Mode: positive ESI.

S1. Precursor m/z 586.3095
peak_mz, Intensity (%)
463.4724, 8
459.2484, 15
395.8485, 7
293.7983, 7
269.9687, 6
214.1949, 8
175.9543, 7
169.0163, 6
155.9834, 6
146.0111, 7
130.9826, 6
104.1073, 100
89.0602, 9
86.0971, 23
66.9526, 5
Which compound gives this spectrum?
Fragments with one fitting formula: 104.1073 C5H14NO+, 89.0602 C4H9O2+, 86.0971 C5H12N+. Commonly read as 104.1073 (choline), 86.0971 (leucine or isoleucine immonium), though other structures fit. No confident formula. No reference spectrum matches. RT = 318 s

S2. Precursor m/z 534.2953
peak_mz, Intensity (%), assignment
475.2226, 10, C21H41KO7P+ (C3H9N lost)
473.2992, 6, 
392.3599, 6, 
363.2899, 13, C23H39O3+
311.8549, 6, 
295.8604, 6, 
273.8914, 7, 
246.7894, 6, 
215.8087, 6, 
181.9987, 7, C2H10KNO4P+
149.0596, 8, C9H9O2+
121.0619, 6, 
105.1108, 8, 
104.1074, 100, C5H14NO+
95.0859, 8, C7H11+
91.8880, 14, 
89.0604, 6, 
86.0970, 17, C5H12N+
81.0705, 6, C6H9+
73.9917, 5, 
50.9995, 5, 
Best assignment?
Probably LPC 16:0, C24H50NO7P, as [M+K]+. Confidence 0.72. RT = 318 s

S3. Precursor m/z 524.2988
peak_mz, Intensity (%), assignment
352.2835, 3, 
340.2925, 33, 
339.2892, 100, 
339.2680, 3, 
265.2521, 4, 
186.0778, 6, 
185.9905, 3, 
185.0768, 24, 
184.0733, 79, C5H15NO4P+
167.9796, 4, 
149.1325, 3, 
135.1168, 12, C10H15+
125.0001, 4, 
124.9379, 3, 
121.1014, 12, C9H13+
111.1172, 5, C8H15+
109.1015, 6, C8H13+
107.0859, 4, 
98.9846, 2, 
97.1016, 10, C7H13+
97.0652, 3, 
95.0860, 12, C7H11+
93.0703, 5, C7H9+
91.8881, 3, 
88.0398, 6, C3H6NO2+
87.1004, 3, 
86.0970, 15, C5H12N+
85.0653, 2, 
83.0862, 12, C6H11+
81.0704, 11, C6H9+
71.0863, 5, C5H11+
69.0706, 16, C5H9+
67.0550, 9, C5H7+
57.0707, 7, C4H9+
57.0343, 6, C3H5O+
55.0551, 6, C4H7+
What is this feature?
Ion formula C24H47NO9P+; adduct and structure open. Likely class: Glycerophospholipids. Confidence 0.91. RT = 318 s

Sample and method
Organism: Homo sapiens
MS platform: Q Exactive
Study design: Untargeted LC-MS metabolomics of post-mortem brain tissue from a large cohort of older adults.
Sample: material: brain tissue
Data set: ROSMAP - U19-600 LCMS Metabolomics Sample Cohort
Tags: brain
